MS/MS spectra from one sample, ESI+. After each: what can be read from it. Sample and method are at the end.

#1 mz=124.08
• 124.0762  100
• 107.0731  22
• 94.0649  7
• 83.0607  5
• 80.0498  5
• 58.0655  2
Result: No annotation. It comes off at 18.8 min.

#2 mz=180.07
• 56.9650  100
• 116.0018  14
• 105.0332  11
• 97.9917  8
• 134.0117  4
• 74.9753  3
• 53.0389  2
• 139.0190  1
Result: Likely calcium adduct ion: CaC8H14NO+. It comes off at 18.9 min.

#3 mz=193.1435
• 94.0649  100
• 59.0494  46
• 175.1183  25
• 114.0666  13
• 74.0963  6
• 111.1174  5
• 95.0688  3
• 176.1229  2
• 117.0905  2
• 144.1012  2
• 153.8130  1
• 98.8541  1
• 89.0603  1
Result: Fragments with one fitting formula: 94.0649 C6H8N+, 74.0963 C4H12N+, 59.0494 C3H7O+. It comes off at 19.3 min.

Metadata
Organism: Homo sapiens
MS platform: Q Exactive
Sample metadata: material: urine; smoking: ExSmoker; extract: chloroform/methanol/water (1:3:1); method: pHILIC, Q Exactive, positive mode MS/MS; clinical group: resistant hypertension patients
Title: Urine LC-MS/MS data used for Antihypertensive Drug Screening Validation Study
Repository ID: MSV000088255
